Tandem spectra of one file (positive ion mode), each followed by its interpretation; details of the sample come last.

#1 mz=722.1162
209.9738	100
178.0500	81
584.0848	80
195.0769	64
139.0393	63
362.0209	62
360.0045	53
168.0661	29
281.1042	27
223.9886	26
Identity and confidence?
Fragments with one fitting formula: 168.0661 C8H10NO3+, 139.0393 C7H7O3+. Formula: undetermined. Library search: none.

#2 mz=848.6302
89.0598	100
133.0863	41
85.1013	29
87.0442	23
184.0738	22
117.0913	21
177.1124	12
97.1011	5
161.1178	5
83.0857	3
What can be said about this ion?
C42H90NO15+; most likely C42H86O15 as [M+NH4]+. No structure assigned.
Candidates for C42H86O15 [M+NH4]+, with the chance of each: CCCCCCCCCCCCCCOCCOCCOCCOCCOCCOCCOCCOCCOCCOCCOCCOCCOCCOCCO, p=0.47; not listed, p=0.53
Annotated peaks: 184.0738: C9H12O4+•; 177.1124: C8H17O4+; 161.1178: C8H17O3+; 133.0863: C6H13O3+; 117.0913: C6H13O2+; 97.1011: C7H13+; 89.0598: C4H9O2+; 87.0442: C4H7O2+; 85.1013: C6H13+

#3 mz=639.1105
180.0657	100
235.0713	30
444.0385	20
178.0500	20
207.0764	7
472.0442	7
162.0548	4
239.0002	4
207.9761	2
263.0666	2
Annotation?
Tentative formulas, best first: C17H27N4O22+, score 0.29; C29H23N2O15+, score 0.10. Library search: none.

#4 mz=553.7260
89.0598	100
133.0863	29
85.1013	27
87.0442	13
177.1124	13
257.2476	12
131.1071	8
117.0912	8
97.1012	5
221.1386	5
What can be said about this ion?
Fragments with one fitting formula: 133.0863 C6H13O3+, 131.1071 C7H15O2+, 117.0912 C6H13O2+, 97.1012 C7H13+, 89.0598 C4H9O2+, 87.0442 C4H7O2+, 85.1013 C6H13+. Often a marker: 133.0863 (polyethylene glycol unit), 89.0598 (polyethylene glycol unit); isomers are possible. Formula: undetermined. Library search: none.

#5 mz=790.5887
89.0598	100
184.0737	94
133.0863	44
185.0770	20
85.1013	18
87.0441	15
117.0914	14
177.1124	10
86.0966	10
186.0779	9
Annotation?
Fragments with one fitting formula: 133.0863 C6H13O3+, 117.0914 C6H13O2+, 89.0598 C4H9O2+, 87.0441 C4H7O2+, 86.0966 C5H12N+, 85.1013 C6H13+. Often a marker: 133.0863 (polyethylene glycol unit), 89.0598 (polyethylene glycol unit); isomers are possible. Formula: undetermined. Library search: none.

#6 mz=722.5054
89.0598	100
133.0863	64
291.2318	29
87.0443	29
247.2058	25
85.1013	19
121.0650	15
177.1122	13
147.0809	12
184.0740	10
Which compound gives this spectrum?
[M+NH4]+ of C37H68O12; a weak lead is CCCCCCCCCc1ccc(OCCOCCOCCOCCOCCOCCOCCOCCOCCOCCOCCO)cc1 or something close to it.
Candidates for C37H68O12 [M+NH4]+, with the chance of each: CCCCCCCCCc1ccc(OCCOCCOCCOCCOCCOCCOCCOCCOCCOCCOCCO)cc1, p=0.37; CCCCCCC(C)(C)c1ccc(OCCOCCOCCOCCOCCOCCOCCOCCOCCOCCOCCO)cc1, p=0.11; CCC(C)CCC(CC)c1ccc(OCCOCCOCCOCCOCCOCCOCCOCCOCCOCCOCCO)cc1, p=0.06; not listed, p=0.46
Annotated peaks: 291.2318: C19H31O2+; 247.2058: C17H27O+; 184.0740: C9H12O4+•; 177.1122: C8H17O4+; 147.0809: C10H11O+; 133.0863: C6H13O3+; 121.0650: C8H9O+; 89.0598: C4H9O2+; 87.0443: C4H7O2+; 85.1013: C6H13+

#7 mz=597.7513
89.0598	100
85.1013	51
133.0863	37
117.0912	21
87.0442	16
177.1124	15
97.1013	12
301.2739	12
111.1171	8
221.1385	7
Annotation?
Fragments with one fitting formula: 133.0863 C6H13O3+, 117.0912 C6H13O2+, 111.1171 C8H15+, 97.1013 C7H13+, 89.0598 C4H9O2+, 87.0442 C4H7O2+, 85.1013 C6H13+. Often a marker: 133.0863 (polyethylene glycol unit), 89.0598 (polyethylene glycol unit); isomers are possible. Formula: undetermined. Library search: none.

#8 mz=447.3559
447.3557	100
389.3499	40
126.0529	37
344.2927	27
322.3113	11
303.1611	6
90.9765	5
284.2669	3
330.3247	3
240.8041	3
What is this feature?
[M+Na]+ of C25H48N2O3; a weak lead is CCCCCCCCC=CCCCCCCCC(=O)NCCC[N+](C)(C)CC(=O)[O-] or something close to it.
Candidates for C25H48N2O3 [M+Na]+, with the chance of each: CCCCCCCCC=CCCCCCCCC(=O)NCCC[N+](C)(C)CC(=O)[O-], p=0.51; not listed, p=0.49
Annotated peaks: 447.3557: C25H48N2NaO3+ precursor; 389.3499: C23H46N2NaO+ (C2H2O2 lost); 344.2927: C21H39NNaO+; 322.3113: C21H40NO+; 126.0529: C4H9NNaO2+

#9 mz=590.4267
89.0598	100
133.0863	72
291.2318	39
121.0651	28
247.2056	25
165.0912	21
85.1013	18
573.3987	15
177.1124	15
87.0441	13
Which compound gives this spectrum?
[M+NH4]+ of C31H56O9; a weak lead is CCCCCCCCCc1ccc(OCCOCCOCCOCCOCCOCCOCCOCCO)cc1 or something close to it.
Candidates for C31H56O9 [M+NH4]+, with the chance of each: CCCCCCCCCc1ccc(OCCOCCOCCOCCOCCOCCOCCOCCO)cc1, p=0.30; CCCCCCC(C)(C)c1ccc(OCCOCCOCCOCCOCCOCCOCCOCCO)cc1, p=0.20; not listed, p=0.50
Annotated peaks: 573.3987: C31H57O9+ (NH3 lost); 291.2318: C19H31O2+; 247.2056: C17H27O+; 165.0912: C10H13O2+; 121.0651: C8H9O+; 87.0441: C4H7O2+; 85.1013: C6H13+

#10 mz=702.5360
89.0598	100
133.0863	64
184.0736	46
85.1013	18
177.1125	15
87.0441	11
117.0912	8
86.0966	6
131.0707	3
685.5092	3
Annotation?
Fragments with one fitting formula: 133.0863 C6H13O3+, 117.0912 C6H13O2+, 89.0598 C4H9O2+, 87.0441 C4H7O2+, 86.0966 C5H12N+, 85.1013 C6H13+. Often a marker: 133.0863 (polyethylene glycol unit), 89.0598 (polyethylene glycol unit); isomers are possible. Formula: undetermined. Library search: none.

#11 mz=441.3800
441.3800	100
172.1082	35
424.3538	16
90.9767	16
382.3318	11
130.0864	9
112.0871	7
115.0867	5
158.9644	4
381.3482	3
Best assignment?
[M+H]+ of C24H48N4O3; a weak lead is CCCCCCCCCCCCCCCCC(=O)NC(CCCN=C(N)N)C(=O)OC or something close to it.
Candidates for C24H48N4O3 [M+H]+, with the chance of each: CCCCCCCCCCCCCCCCC(=O)NC(CCCN=C(N)N)C(=O)OC, p=0.54; not listed, p=0.46
Annotated peaks: 441.3800: C24H49N4O3+ precursor; 424.3538: C24H46N3O3+ (NH3 lost); 382.3318: C23H44NO3+ (CH5N3 lost); 381.3482: C23H45N2O2+ (CH4N2O lost); 172.1082: C7H14N3O2+; 130.0864: C6H12NO2+; 115.0867: C5H11N2O+; 112.0871: C5H10N3+

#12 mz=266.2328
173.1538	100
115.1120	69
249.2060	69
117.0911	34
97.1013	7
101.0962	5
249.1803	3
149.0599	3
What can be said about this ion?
Likely Tri(propylene glycol) butyl ether, CCCCOCC(C)OCC(C)OCC(C)O (C13H28O4, [M+NH4]+).
Candidates for C13H28O4 [M+NH4]+, with the chance of each: Tri(propylene glycol) butyl ether, CCCCOCC(C)OCC(C)OCC(C)O, p=0.71; 3-[3-(3-butoxypropoxy)propoxy]propan-1-ol, CCCCOCCCOCCCOCCCO, p=0.08; not listed, p=0.21
Annotated peaks: 249.2060: C13H29O4+ (NH3 lost); 173.1538: C10H21O2+ (piece *C(C)COC(C)COCCCC); 117.0911: C6H13O2+ (piece *CC(C)OCC(C)O); 115.1120: C7H15O+ (piece *C(C)COCCCC); 101.0962: C6H13O+; 97.1013: C7H13+

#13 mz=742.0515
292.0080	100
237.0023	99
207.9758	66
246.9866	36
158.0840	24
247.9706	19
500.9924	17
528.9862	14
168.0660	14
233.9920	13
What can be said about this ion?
Fragments with one fitting formula: 168.0660 C8H10NO3+. Formula: undetermined. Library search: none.

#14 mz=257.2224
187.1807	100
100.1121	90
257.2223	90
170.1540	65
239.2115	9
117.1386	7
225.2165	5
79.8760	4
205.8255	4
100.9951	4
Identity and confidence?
C14H29N2O2+; most likely C14H28N2O2 as [M+H]+. No structure assigned.
Candidates for C14H28N2O2 [M+H]+, with the chance of each: N-[6-(butanoylamino)hexyl]butanamide, CCCC(=O)NCCCCCCNC(=O)CCC, p=0.30; not listed, p=0.70
Annotated peaks: 257.2223: C14H29N2O2+ precursor; 239.2115: C14H27N2O+ (H2O lost); 187.1807: C10H23N2O+ (C4H6O lost); 170.1540: C10H20NO+ (C4H9NO lost); 117.1386: C6H17N2+; 100.1121: C6H14N+

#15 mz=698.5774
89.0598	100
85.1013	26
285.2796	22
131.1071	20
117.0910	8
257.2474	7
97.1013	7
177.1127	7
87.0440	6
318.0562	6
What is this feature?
C37H80NO10+; most likely C37H76O10 as [M+NH4]+. No structure assigned.
Candidates for C37H76O10 [M+NH4]+, with the chance of each: CCCCCCCCCCCCCCOCC(C)OCC(C)OCC(C)OCC(C)OCC(C)OCCOCCOCCOCCO, p=0.10; not listed, p=0.90
Annotated peaks: 285.2796: C18H37O2+; 257.2474: C16H33O2+; 131.1071: C7H15O2+; 117.0910: C6H13O2+; 97.1013: C7H13+; 87.0440: C4H7O2+; 85.1013: C6H13+

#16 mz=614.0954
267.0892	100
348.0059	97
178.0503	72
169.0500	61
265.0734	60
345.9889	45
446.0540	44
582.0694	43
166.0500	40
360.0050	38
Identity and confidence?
Ion formula probably C28H27BrN3O8+. What was isolated is the M+2 isotope of that ion.

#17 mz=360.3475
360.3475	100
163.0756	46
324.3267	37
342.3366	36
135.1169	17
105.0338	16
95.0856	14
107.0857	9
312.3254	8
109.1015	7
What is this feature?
Ion formula probably C21H46NO3+.
Annotated peaks: 360.3475: C21H46NO3+ precursor; 342.3366: C21H44NO2+ (H2O lost); 324.3267: C21H42NO+ (2 H2O lost); 312.3254: C20H42NO+ (CH4O2 lost); 135.1169: C10H15+; 109.1015: C8H13+; 107.0857: C8H11+; 95.0856: C7H11+

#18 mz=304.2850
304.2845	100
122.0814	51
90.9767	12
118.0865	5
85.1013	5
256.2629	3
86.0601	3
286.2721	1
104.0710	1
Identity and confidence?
[M+H]+ of C17H37NO3; a weak lead is N,N-bis(2-hydroxyethyl)tridecan-1-amine oxide, CCCCCCCCCCCCC[N+]([O-])(CCO)CCO or something close to it.
Candidates for C17H37NO3 [M+H]+, with the chance of each: N,N-bis(2-hydroxyethyl)tridecan-1-amine oxide, CCCCCCCCCCCCC[N+]([O-])(CCO)CCO, p=0.61; not listed, p=0.39
Annotated peaks: 304.2845: C17H38NO3+ precursor; 256.2629: C16H34NO+ (CH4O2 lost); 122.0814: C4H12NO3+; 118.0865: C5H12NO2+; 86.0601: C4H8NO+; 85.1013: C6H13+

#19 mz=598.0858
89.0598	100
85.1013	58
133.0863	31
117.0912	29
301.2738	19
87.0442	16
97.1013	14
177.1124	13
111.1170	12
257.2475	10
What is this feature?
Fragments with one fitting formula: 133.0863 C6H13O3+, 117.0912 C6H13O2+, 111.1170 C8H15+, 97.1013 C7H13+, 89.0598 C4H9O2+, 87.0442 C4H7O2+, 85.1013 C6H13+. Often a marker: 133.0863 (polyethylene glycol unit), 89.0598 (polyethylene glycol unit); isomers are possible. Formula: undetermined. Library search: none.

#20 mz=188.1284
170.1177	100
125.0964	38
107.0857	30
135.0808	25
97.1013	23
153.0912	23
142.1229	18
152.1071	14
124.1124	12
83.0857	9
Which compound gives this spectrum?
[M+H]+ of C9H17NO3; best candidate, uncertain: 9-amino-9-oxononanoic acid, NC(=O)CCCCCCCC(=O)O. Likely class: Fatty Acyls.
Candidates for C9H17NO3 [M+H]+, with the chance of each: 9-amino-9-oxononanoic acid, NC(=O)CCCCCCCC(=O)O, p=0.53; 8-amino-7-oxononanoic acid, CC(N)C(=O)CCCCCC(=O)O, p=0.07; 8-amino-2-methyl-8-oxooctanoic acid, CC(CCCCCC(N)=O)C(=O)O, p=0.05; not listed, p=0.35
Annotated peaks: 170.1177: C9H16NO2+ (H2O lost); 153.0912: C9H13O2+ (H2O + NH3 lost); 152.1071: C9H14NO+ (2 H2O lost); 142.1229: C8H16NO+ (CH2O2 lost); 135.0808: C9H11O+ (2 H2O + NH3 lost); 125.0964: C8H13O+ (CH5NO2 lost); 124.1124: C8H14N+ (CH2O2 + H2O lost); 107.0857: C8H11+ (CH7NO3 lost); 97.1013: C7H13+ (C2H5NO3 lost); 83.0857: C6H11+

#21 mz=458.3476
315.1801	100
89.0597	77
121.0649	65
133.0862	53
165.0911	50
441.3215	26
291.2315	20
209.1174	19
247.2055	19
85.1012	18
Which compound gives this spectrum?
[M+NH4]+ of C25H44O6; a weak lead is CCCCCCCCCc1ccc(OCCOCCOCCOCCOCCO)cc1 or something close to it.
Candidates for C25H44O6 [M+NH4]+, with the chance of each: CCCCCCC(C)(C)c1ccc(OCCOCCOCCOCCOCCO)cc1, p=0.28; CCCCCCCCCc1ccc(OCCOCCOCCOCCOCCO)cc1, p=0.14; not listed, p=0.58
Annotated peaks: 441.3215: C25H45O6+ (NH3 lost); 315.1801: C16H27O6+; 247.2055: C17H27O+; 209.1174: C12H17O3+; 165.0911: C10H13O2+; 121.0649: C8H9O+; 85.1012: C6H13+

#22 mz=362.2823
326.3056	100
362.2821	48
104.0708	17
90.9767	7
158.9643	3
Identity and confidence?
Ion formula probably C20H41ClNO2+.
Candidates for C20H40ClNO2 [M+H]+, with the chance of each: CCCCCCCCCCCCCCC(Cl)C[N+](C)(C)CC(=O)[O-] (in silico), p=0.15; not listed, p=0.85
Annotated peaks: 362.2821: C20H41ClNO2+ precursor; 326.3056: C20H40NO2+ (HCl lost); 104.0708: C4H10NO2+

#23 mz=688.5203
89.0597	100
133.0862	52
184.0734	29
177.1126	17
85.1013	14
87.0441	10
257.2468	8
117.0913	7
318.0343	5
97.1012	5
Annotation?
[M+NH4]+ of C34H70O12; a weak lead is CCCCCCCCCCCCOCCOCCOCCOCCOCCOCCOCCOCCOCCOCCOCCO or something close to it.
Candidates for C34H70O12 [M+NH4]+, with the chance of each: CCCCCCCCCCCCOCCOCCOCCOCCOCCOCCOCCOCCOCCOCCOCCO, p=0.58; not listed, p=0.42
Annotated peaks: 257.2468: C16H33O2+; 184.0734: C9H12O4+•; 177.1126: C8H17O4+; 133.0862: C6H13O3+; 117.0913: C6H13O2+; 97.1012: C7H13+; 89.0597: C4H9O2+; 87.0441: C4H7O2+; 85.1013: C6H13+

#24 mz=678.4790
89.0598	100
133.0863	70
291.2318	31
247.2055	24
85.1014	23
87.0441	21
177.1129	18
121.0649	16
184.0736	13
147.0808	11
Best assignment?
[M+NH4]+ of C35H64O11; a weak lead is CCCCCCCCCc1ccc(OCCOCCOCCOCCOCCOCCOCCOCCOCCOCCO)cc1 or something close to it.
Candidates for C35H64O11 [M+NH4]+, with the chance of each: CCCCCCCCCc1ccc(OCCOCCOCCOCCOCCOCCOCCOCCOCCOCCO)cc1, p=0.18; CCCCCCC(C)(C)c1ccc(OCCOCCOCCOCCOCCOCCOCCOCCOCCOCCO)cc1, p=0.14; CC(C)CC(C)CC(C)c1ccc(OCCOCCOCCOCCOCCOCCOCCOCCOCCOCCO)cc1, p=0.06; not listed, p=0.62
Annotated peaks: 291.2318: C19H31O2+; 247.2055: C17H27O+; 184.0736: C9H12O4+•; 177.1129: C8H17O4+; 147.0808: C10H11O+; 133.0863: C6H13O3+; 121.0649: C8H9O+; 89.0598: C4H9O2+; 87.0441: C4H7O2+; 85.1014: C6H13+

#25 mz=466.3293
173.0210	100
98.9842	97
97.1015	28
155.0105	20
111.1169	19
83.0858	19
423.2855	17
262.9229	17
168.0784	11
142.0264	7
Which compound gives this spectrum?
C23H49NO6P+; most likely C23H48NO6P as [M+H]+. No structure assigned.
Annotated peaks: 423.2855: C21H44O6P+ (C2H5N lost); 173.0210: C3H10O6P+; 168.0784: C5H15NO3P+; 155.0105: C3H8O5P+; 142.0264: C2H9NO4P+; 111.1169: C8H15+; 98.9842: H4O4P+; 97.1015: C7H13+; 83.0858: C6H11+

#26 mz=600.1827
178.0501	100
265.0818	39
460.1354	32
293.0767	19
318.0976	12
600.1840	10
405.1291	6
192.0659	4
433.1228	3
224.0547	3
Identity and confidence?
Tentative formulas, best first: C28H30N3O12+, score 0.10. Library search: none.

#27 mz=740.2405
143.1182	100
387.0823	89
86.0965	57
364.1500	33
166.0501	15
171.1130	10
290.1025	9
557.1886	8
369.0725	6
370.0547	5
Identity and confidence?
Fragments with one fitting formula: 143.1182 C7H15N2O+, 86.0965 C5H12N+. Often a marker: 86.0965 (leucine or isoleucine immonium); isomers are possible. Formula: undetermined. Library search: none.

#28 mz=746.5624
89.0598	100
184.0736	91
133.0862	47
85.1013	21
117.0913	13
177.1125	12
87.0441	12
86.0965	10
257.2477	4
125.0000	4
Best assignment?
Fragments with one fitting formula: 133.0862 C6H13O3+, 117.0913 C6H13O2+, 89.0598 C4H9O2+, 87.0441 C4H7O2+, 86.0965 C5H12N+, 85.1013 C6H13+. Often a marker: 133.0862 (polyethylene glycol unit), 89.0598 (polyethylene glycol unit); isomers are possible. Formula: undetermined. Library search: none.

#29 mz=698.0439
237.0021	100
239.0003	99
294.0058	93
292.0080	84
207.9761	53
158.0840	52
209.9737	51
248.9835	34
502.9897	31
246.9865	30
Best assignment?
Formula: undetermined. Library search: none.

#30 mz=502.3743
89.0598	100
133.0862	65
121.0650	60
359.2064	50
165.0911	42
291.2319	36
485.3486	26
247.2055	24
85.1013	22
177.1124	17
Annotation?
[M+NH4]+ of C27H48O7; a weak lead is CCCCCCCCCc1ccc(OCCOCCOCCOCCOCCOCCO)cc1 or something close to it. Likely class: Benzene and substituted derivatives.
Candidates for C27H48O7 [M+NH4]+, with the chance of each: CCCCCCC(C)(C)c1ccc(OCCOCCOCCOCCOCCOCCO)cc1, p=0.21; CCCCCCCCCc1ccc(OCCOCCOCCOCCOCCOCCO)cc1, p=0.14; not listed, p=0.65
Annotated peaks: 485.3486: C27H49O7+ (NH3 lost); 359.2064: C18H31O7+; 247.2055: C17H27O+; 165.0911: C10H13O2+; 121.0650: C8H9O+; 85.1013: C6H13+

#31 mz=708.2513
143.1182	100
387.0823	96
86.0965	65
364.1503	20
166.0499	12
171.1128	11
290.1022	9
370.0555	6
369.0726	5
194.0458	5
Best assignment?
Fragments with one fitting formula: 143.1182 C7H15N2O+, 86.0965 C5H12N+. Often a marker: 86.0965 (leucine or isoleucine immonium); isomers are possible. Formula: undetermined. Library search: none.

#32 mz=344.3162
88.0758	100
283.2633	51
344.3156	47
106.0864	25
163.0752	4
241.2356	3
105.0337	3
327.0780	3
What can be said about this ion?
[M+H]+ of C20H41NO3; a weak lead is N,N-bis(2-hydroxyethyl)hexadecanamide, CCCCCCCCCCCCCCCC(=O)N(CCO)CCO or something close to it.
Candidates for C20H41NO3 [M+H]+, with the chance of each: N,N-bis(2-hydroxyethyl)hexadecanamide, CCCCCCCCCCCCCCCC(=O)N(CCO)CCO, p=0.64; 2-(2-hydroxyethylamino)ethyl hexadecanoate, CCCCCCCCCCCCCCCC(=O)OCCNCCO (in silico), p=0.04; not listed, p=0.32
Annotated peaks: 344.3156: C20H42NO3+ precursor; 283.2633: C18H35O2+ (C2H7NO lost); 106.0864: C4H12NO2+; 88.0758: C4H10NO+

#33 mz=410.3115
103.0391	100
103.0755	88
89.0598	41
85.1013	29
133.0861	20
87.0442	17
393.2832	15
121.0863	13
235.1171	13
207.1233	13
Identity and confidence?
[M+NH4]+ of C20H40O7; a weak lead is 2-[2-[2-[2-(2-decoxyethoxy)ethoxy]ethoxy]ethoxy]acetic acid, CCCCCCCCCCOCCOCCOCCOCCOCC(=O)O or something close to it.
Candidates for C20H40O7 [M+NH4]+, with the chance of each: 2-[2-[2-[2-(2-decoxyethoxy)ethoxy]ethoxy]ethoxy]acetic acid, CCCCCCCCCCOCCOCCOCCOCCOCC(=O)O, p=0.63; not listed, p=0.37
Annotated peaks: 207.1233: C9H19O5+; 133.0861: C6H13O3+; 121.0863: C5H13O3+; 103.0755: C5H11O2+; 103.0391: C4H7O3+; 89.0598: C4H9O2+; 87.0442: C4H7O2+; 85.1013: C6H13+

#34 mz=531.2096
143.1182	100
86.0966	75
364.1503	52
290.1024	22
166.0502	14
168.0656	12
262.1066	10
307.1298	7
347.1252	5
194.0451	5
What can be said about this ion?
Fragments with one fitting formula: 143.1182 C7H15N2O+, 86.0966 C5H12N+. Often a marker: 86.0966 (leucine or isoleucine immonium); isomers are possible. Formula: undetermined. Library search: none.

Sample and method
Acquired on: Q Exactive
Preparation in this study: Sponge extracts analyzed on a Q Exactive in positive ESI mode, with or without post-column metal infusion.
Material: sponge extract
Method: positive mode, no metal infusion
Data set: 06102022 QE pos-mode
Keywords: sponge, metal, halogen
